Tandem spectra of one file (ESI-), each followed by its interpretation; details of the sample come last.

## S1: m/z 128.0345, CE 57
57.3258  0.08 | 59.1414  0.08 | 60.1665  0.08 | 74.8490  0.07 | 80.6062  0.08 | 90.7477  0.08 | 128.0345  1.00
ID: Tentative composition C5H6NO3-. A better scan would help confirm this. Eluted at 99 s.

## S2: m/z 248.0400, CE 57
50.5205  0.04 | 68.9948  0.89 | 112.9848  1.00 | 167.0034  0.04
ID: Likely Adenine, Nc1nc[nH]c2ncnc1-2 (C5H5N5, [M+CF3COO]-). This ion alone may not settle the call. Eluted at 100 s.
Peaks: 68.9948 = CF3- loss of C6H5N5O2; 112.9848 = C2F3O2- loss of C5H5N5

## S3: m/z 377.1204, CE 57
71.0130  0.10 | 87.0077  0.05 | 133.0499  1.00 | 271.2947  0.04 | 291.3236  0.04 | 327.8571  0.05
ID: Tentative formulas, best first: C12H26O11P-, score 0.56; C14H21N2O10-, score 0.21. Assuming C12H26O11P-: main product ions: 133.0499 C5H9O4-, 87.0077 C3H3O3-, 71.0130 C3H3O2-. Eluted at 100 s.

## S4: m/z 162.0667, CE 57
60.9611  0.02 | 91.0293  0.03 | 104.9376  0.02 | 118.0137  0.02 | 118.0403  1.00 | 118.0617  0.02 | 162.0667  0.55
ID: Tentative composition C8H8N3O-. Eluted at 100 s.
Peaks: 118.0403 = C6H4N3- loss of C2H4O; 162.0667 = C8H8N3O- (precursor)

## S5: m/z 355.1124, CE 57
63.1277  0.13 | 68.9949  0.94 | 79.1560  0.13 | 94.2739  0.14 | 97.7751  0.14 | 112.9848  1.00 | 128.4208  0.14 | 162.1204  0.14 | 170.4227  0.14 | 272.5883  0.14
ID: Composition C13H18F3N2O6-; not identified further. Likely class: Carboxylic acids and derivatives. This ion alone may not settle the call. Eluted at 100 s.
Peaks: 68.9949 = CF3-; 112.9848 = C2F3O2-

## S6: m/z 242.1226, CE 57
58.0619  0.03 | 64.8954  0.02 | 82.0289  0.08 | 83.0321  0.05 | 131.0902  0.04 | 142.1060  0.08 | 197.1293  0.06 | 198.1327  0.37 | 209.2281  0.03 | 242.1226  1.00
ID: Composition C11H17N2O4-; not identified further. The selected precursor is its M+1 isotope peak. Eluted at 101 s.

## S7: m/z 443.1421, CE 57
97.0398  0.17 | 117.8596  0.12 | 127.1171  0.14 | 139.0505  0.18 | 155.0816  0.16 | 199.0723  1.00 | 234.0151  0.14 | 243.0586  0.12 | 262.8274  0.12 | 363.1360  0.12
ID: Tentative formulas, best first: C17H23N4O10-, score 0.36. Eluted at 101 s.

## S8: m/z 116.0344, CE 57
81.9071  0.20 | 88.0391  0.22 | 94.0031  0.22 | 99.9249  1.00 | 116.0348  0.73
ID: Composition C4H6NO3-; not identified further. A better scan would help confirm this. Eluted at 102 s.

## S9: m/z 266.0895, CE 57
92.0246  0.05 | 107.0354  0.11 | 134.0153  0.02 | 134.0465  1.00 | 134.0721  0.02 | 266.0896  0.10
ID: Likely Adenosine, Nc1ncnc2c1ncn2C1OC(CO)C(O)C1O (C10H13N5O4, [M-H]-). Eluted at 103 s.
Chance of each structure for C10H13N5O4 [M-H]-: Adenosine, Nc1ncnc2c1ncn2C1OC(CO)C(O)C1O, p=0.78; other, p=0.22
Peaks: 92.0246 = C4H2N3- loss of C6H10N2O4; 134.0465 = C5H4N5- deprotonated adenine; 266.0896 = C10H12N5O4- (precursor)

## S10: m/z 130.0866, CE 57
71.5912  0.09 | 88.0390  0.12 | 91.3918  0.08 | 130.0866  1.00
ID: Composition C6H12NO2-; not identified further. A better scan would help confirm this. Eluted at 103 s.

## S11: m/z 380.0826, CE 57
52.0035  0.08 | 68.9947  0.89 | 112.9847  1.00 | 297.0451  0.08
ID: Likely Adenosine, Nc1ncnc2c1ncn2C1OC(CO)C(O)C1O (C10H13N5O4, [M+CF3COO]-). This ion alone may not settle the call. Eluted at 103 s.
Peaks: 68.9947 = CF3-; 112.9847 = C2F3O2-

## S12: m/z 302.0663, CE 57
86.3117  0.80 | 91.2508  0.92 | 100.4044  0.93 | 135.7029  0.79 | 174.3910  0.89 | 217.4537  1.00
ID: Composition C10H13ClN5O4-; not identified further. This ion alone may not settle the call. Much of the strong signal is not assigned to this ion. Eluted at 104 s.

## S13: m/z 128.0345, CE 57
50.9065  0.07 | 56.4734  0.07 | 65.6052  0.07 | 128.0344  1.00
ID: Composition C5H6NO3-; not identified further. A better scan would help confirm this. Eluted at 104 s.

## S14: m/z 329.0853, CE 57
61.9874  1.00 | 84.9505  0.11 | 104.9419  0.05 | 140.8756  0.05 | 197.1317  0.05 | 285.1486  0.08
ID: Tentative formulas, best first: C8H18N4O8P-, score 0.29. Eluted at 104 s.

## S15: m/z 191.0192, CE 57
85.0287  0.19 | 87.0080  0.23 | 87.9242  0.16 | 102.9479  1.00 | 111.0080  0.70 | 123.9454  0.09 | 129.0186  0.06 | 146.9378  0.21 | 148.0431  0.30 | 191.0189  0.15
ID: Likely Citric acid, O=C(O)CC(O)(CC(=O)O)C(=O)O (C6H8O7, [M-H]-). Much of the strong signal is not assigned to this ion. The spectrum may be mixed. Eluted at 105 s.

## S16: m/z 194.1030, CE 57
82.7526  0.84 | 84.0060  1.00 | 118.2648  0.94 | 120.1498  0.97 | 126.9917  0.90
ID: Tentative composition C7H16NO5-. Much of the strong signal is not assigned to this ion. Eluted at 107 s.

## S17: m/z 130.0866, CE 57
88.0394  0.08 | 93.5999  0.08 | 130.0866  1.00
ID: Tentative composition C6H12NO2-. A better scan would help confirm this. Eluted at 107 s.

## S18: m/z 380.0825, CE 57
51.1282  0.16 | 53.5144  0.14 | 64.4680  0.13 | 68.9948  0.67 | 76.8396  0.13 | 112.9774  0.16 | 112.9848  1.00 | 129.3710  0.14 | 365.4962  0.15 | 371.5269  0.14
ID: Likely Adenosine, Nc1ncnc2c1ncn2C1OC(CO)C(O)C1O (C10H13N5O4, [M+CF3COO]-). This ion alone may not settle the call. Eluted at 108 s.
Peaks: 68.9948 = CF3-; 112.9848 = C2F3O2-

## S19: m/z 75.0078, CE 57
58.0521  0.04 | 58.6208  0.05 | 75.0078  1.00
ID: Composition C2H3O3-; not identified further. A better scan would help confirm this. Eluted at 108 s.

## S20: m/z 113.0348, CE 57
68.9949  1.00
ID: Composition C4H5N2O2-; not identified further. Possibly formed in the source. Much of the strong signal is not assigned to this ion. The spectrum may be mixed. Eluted at 108 s.

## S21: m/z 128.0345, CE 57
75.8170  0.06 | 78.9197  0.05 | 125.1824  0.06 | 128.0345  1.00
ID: Composition C5H6NO3-; not identified further. A better scan would help confirm this. Eluted at 108 s.

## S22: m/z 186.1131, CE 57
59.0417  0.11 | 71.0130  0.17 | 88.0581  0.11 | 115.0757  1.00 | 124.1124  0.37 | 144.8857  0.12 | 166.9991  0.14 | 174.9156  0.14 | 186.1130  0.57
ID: Ion C9H16NO3-, likely [M-H]- of C9H17NO3; structure open. Eluted at 109 s.
Peaks: 71.0130 = C3H3O2- loss of C6H13NO; 115.0757 = C6H11O2- loss of C3H5NO; 124.1124 = C8H14N- loss of CH2O3; 186.1130 = C9H16NO3- (precursor)

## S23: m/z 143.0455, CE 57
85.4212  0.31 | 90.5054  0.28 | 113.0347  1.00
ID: Ion C5H7N2O3-, likely [M-H]- of C5H8N2O3; structure open. A better scan would help confirm this. Eluted at 109 s.
Chance of each structure for C5H8N2O3 [M-H]-: 3-(hydroxymethyl)piperazine-2,5-dione, O=C1CNC(=O)C(CO)N1, p=0.30; 5-(hydroxymethyl)-1-methylimidazolidine-2,4-dione, CN1C(=O)NC(=O)C1CO, p=0.04; other, p=0.66
Peaks: 113.0347 = C4H5N2O2- loss of CH2O

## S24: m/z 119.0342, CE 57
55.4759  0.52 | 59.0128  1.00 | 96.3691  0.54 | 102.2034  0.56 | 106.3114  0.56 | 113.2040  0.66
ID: Composition C4H7O4-; not identified further. A better scan would help confirm this. Much of the strong signal is not assigned to this ion. Eluted at 109 s.

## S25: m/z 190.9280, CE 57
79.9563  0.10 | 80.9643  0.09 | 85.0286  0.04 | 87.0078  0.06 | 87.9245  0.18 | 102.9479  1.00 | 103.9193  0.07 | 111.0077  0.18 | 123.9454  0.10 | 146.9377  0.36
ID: Reads as inorganic or metal-containing ion. Eluted at 111 s.

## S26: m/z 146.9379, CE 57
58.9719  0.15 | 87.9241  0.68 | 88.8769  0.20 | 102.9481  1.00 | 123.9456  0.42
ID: Reads as iron adduct ion (FeC2H3O4-). Eluted at 111 s.

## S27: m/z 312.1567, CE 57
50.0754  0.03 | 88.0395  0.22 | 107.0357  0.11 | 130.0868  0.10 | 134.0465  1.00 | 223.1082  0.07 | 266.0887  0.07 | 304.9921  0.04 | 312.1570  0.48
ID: Ion C14H22N3O5-, likely [M-H]- of C14H23N3O5; structure open. A better scan would help confirm this. The spectrum may be mixed. Eluted at 111 s.
Chance of each structure for C14H23N3O5 [M-H]-: CCC(C)C(NC(=O)C1CCC(=O)N1)C(=O)NC(C)C(=O)O (in silico), p=0.09; CC(C)CC(NC(=O)C1CCC(=O)N1)C(=O)NC(C)C(=O)O (in silico), p=0.04; other, p=0.87
Peaks: 88.0395 = C3H6NO2-; 107.0357 = C3H7O4-; 130.0868 = C6H12NO2- loss of C8H10N2O3; 134.0465 = C4H8NO4- loss of C10H14N2O; 223.1082 = C11H15N2O3- loss of C3H7NO2; 312.1570 = C14H22N3O5- (precursor)

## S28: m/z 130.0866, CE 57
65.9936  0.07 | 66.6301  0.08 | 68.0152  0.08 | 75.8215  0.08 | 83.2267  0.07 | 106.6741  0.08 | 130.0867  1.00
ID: Composition C6H12NO2-; not identified further. Possibly formed in the source. Eluted at 112 s.

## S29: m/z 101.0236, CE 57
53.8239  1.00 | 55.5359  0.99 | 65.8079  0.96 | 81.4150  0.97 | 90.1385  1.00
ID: Tentative composition C4H5O3-. A better scan would help confirm this. Eluted at 112 s.

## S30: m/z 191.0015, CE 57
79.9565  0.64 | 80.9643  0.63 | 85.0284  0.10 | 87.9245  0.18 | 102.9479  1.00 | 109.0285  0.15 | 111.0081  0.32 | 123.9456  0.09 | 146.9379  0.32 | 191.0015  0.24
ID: Tentative composition C6H7O5S-. The spectrum may be mixed. Eluted at 112 s.
Peaks: 80.9643 = HO3S- loss of C6H6O2; 85.0284 = C4H5O2- loss of C2H2O3S; 109.0285 = C6H5O2- loss of H2O3S; 111.0081 = C5H3O3- loss of CH4O2S; 191.0015 = C6H7O5S- (precursor)

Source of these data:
Acquired on: Thermo Q Exactive HF hybrid Orbitrap
Run type: pooled QC
Sample metadata: sample source: bacterial growth media; material: Media; chromatography: HILIC; ACQUITY UPLC BEH Amide (150 x 2.1mm,1.7um)
Project: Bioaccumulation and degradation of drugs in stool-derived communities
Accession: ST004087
